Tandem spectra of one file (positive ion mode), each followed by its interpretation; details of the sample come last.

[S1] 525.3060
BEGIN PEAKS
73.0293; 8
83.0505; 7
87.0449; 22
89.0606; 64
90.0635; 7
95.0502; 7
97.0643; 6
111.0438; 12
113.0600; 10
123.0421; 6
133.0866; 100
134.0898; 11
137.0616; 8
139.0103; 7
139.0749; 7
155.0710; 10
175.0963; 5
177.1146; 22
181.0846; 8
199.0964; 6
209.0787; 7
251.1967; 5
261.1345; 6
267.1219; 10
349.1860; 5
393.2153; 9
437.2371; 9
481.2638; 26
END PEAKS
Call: Low-mass fragments fit 95.0502 C6H7O+, 89.0606 C4H9O2+, 87.0449 C4H7O2+, 83.0505 C5H7O+, 73.0293 C3H5O2+. Possible markers: 89.0606 (polyethylene glycol unit). Formula: undetermined. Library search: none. Retention 4.6 min.

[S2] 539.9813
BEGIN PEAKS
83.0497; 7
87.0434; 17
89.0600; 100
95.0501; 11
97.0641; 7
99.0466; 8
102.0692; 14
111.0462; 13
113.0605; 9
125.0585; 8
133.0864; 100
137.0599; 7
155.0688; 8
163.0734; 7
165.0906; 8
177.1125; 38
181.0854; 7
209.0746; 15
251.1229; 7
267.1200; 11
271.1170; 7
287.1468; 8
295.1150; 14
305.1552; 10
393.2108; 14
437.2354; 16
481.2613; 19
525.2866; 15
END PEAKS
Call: Low-mass fragments fit 113.0605 C6H9O2+, 95.0501 C6H7O+, 89.0600 C4H9O2+, 87.0434 C4H7O2+. Possible markers: 89.0600 (polyethylene glycol unit). Formula: undetermined. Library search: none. Retention 4.6 min.

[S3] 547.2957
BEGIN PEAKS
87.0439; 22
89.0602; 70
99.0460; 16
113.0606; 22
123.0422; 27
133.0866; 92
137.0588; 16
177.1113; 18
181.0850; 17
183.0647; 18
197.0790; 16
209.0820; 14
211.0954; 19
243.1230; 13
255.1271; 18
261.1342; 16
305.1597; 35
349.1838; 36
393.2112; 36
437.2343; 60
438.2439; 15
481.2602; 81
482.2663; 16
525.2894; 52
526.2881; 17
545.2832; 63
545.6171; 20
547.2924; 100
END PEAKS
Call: Low-mass fragments fit 113.0606 C6H9O2+, 89.0602 C4H9O2+, 87.0439 C4H7O2+. Possible markers: 89.0602 (polyethylene glycol unit). Formula: undetermined. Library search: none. Retention 4.6 min.

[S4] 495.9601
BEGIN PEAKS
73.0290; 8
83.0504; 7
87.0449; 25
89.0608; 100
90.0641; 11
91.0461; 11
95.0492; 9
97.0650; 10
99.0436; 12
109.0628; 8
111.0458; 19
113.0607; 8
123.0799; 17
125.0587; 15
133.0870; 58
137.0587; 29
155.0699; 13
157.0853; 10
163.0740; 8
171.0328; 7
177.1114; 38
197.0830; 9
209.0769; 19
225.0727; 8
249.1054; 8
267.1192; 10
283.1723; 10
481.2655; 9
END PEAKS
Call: Low-mass fragments fit 133.0870 C6H13O3+, 113.0607 C6H9O2+, 89.0608 C4H9O2+, 87.0449 C4H7O2+, 83.0504 C5H7O+, 73.0290 C3H5O2+. Possible markers: 133.0870 (polyethylene glycol unit), 89.0608 (polyethylene glycol unit). Formula: undetermined. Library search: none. Retention 4.6 min.

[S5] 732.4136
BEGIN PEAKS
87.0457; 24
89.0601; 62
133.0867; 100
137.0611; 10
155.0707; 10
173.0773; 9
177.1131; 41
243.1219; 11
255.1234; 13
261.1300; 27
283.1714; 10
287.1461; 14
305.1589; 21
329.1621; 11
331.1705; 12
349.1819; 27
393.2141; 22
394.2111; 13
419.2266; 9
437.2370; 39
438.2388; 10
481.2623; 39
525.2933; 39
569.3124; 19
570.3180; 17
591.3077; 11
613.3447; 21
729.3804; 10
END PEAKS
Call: Low-mass fragments fit 89.0601 C4H9O2+. Possible markers: 89.0601 (polyethylene glycol unit). Ranked ion formulas (unconfirmed): C43H58NO9+ (92% of fragment height). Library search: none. Retention 4.6 min.

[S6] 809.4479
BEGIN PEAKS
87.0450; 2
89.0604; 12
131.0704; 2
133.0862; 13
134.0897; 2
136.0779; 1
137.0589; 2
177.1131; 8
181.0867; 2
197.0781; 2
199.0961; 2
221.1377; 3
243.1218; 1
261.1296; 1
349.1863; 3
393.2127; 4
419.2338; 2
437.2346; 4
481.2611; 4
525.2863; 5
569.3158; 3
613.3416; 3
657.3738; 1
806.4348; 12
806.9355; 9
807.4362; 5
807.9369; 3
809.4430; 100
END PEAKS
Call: Low-mass fragments fit 89.0604 C4H9O2+, 87.0450 C4H7O2+. Possible markers: 89.0604 (polyethylene glycol unit). Formula: undetermined. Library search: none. Retention 4.6 min.

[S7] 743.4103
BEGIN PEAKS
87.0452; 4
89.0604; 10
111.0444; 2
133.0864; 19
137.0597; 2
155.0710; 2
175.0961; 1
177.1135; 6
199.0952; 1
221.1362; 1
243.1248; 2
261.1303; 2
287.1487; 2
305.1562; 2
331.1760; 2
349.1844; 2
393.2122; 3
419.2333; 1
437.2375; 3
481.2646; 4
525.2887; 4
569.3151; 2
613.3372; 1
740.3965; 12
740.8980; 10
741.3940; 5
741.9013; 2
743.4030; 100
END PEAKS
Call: Low-mass fragments fit 89.0604 C4H9O2+, 87.0452 C4H7O2+. Possible markers: 89.0604 (polyethylene glycol unit). Formula: undetermined. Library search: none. Retention 4.6 min.

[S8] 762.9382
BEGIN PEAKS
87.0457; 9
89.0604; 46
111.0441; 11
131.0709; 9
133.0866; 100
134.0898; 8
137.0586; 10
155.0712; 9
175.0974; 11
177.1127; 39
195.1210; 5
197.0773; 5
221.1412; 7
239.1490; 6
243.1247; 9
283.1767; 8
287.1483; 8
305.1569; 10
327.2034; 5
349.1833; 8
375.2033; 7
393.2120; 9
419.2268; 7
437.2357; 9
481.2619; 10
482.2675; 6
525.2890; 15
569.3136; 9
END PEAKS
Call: Low-mass fragments fit 155.0712 C8H11O3+, 89.0604 C4H9O2+. Possible markers: 89.0604 (polyethylene glycol unit). Formula: undetermined. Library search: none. Retention 4.6 min.

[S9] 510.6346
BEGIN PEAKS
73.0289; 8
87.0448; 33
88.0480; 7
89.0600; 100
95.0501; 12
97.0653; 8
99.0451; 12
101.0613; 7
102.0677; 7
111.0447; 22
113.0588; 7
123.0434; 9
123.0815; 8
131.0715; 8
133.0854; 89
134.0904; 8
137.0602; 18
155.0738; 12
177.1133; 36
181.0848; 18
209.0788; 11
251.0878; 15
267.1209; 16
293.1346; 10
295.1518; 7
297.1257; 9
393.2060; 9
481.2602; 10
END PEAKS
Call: Low-mass fragments fit 131.0715 C6H11O3+, 99.0451 C5H7O2+, 95.0501 C6H7O+, 89.0600 C4H9O2+, 87.0448 C4H7O2+, 73.0289 C3H5O2+. Possible markers: 89.0600 (polyethylene glycol unit). Formula: undetermined. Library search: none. Retention 4.6 min.

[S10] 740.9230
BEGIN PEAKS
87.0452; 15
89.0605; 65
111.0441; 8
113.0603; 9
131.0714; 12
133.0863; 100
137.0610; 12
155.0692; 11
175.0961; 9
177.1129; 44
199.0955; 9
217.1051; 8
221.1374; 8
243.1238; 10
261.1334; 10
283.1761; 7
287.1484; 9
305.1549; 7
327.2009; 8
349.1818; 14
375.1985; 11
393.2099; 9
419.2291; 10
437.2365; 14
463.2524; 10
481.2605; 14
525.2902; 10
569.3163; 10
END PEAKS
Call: Low-mass fragments fit 131.0714 C6H11O3+, 89.0605 C4H9O2+, 87.0452 C4H7O2+. Possible markers: 89.0605 (polyethylene glycol unit). Formula: undetermined. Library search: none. Retention 4.6 min.

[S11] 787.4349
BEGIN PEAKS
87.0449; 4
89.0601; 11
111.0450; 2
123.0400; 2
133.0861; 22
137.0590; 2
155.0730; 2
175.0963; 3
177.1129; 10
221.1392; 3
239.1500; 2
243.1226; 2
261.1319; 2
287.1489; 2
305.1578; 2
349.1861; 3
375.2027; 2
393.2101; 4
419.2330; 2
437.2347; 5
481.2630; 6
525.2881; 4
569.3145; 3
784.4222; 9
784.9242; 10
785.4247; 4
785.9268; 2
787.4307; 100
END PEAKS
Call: Low-mass fragments fit 111.0450 C6H7O2+, 89.0601 C4H9O2+, 87.0449 C4H7O2+. Possible markers: 89.0601 (polyethylene glycol unit). Formula: undetermined. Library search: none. Retention 4.6 min.

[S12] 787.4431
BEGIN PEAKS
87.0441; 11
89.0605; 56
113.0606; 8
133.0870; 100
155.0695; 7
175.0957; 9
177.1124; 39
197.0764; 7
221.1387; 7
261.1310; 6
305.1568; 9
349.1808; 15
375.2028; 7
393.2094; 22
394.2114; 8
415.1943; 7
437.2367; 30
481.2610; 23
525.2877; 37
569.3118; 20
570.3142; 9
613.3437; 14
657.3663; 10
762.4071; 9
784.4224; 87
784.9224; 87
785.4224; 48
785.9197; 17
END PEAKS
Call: Low-mass fragments fit 133.0870 C6H13O3+, 113.0606 C6H9O2+, 89.0605 C4H9O2+, 87.0441 C4H7O2+. Possible markers: 133.0870 (polyethylene glycol unit), 89.0605 (polyethylene glycol unit). Formula: undetermined. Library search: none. Retention 4.6 min.

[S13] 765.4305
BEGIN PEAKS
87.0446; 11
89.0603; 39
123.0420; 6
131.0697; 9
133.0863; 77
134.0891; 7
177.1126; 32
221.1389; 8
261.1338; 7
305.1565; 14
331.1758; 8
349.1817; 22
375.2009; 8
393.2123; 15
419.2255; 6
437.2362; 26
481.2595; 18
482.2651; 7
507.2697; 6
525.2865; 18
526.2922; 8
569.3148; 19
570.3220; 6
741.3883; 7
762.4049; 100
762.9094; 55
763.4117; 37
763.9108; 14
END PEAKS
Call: Low-mass fragments fit 89.0603 C4H9O2+, 87.0446 C4H7O2+. Possible markers: 89.0603 (polyethylene glycol unit). Formula: undetermined. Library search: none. Retention 4.6 min.

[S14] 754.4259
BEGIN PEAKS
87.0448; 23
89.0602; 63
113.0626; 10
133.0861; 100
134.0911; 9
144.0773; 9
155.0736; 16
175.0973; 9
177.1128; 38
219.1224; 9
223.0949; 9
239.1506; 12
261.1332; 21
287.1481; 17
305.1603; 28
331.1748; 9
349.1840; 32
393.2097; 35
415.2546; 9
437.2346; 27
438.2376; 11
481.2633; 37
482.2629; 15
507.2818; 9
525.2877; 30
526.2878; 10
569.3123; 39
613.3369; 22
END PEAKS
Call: Low-mass fragments fit 89.0602 C4H9O2+, 87.0448 C4H7O2+. Possible markers: 89.0602 (polyethylene glycol unit). Formula: undetermined. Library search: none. Retention 4.6 min.

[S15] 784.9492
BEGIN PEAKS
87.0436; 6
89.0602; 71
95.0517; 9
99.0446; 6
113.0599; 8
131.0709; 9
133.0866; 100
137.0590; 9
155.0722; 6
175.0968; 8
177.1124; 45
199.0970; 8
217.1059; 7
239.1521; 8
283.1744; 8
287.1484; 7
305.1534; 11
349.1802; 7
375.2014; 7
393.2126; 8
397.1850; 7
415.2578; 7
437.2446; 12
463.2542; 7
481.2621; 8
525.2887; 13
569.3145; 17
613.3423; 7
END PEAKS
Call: Low-mass fragments fit 89.0602 C4H9O2+, 87.0436 C4H7O2+. Possible markers: 89.0602 (polyethylene glycol unit). Formula: undetermined. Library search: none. Retention 4.6 min.

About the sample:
Species named by the depositors: Homo sapiens
Instrument: maXis
Sample: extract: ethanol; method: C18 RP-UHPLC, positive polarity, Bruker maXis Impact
Project: CIAO C18-LC-MS/MS Positive Polarity
Keywords: fecal, plasma, food
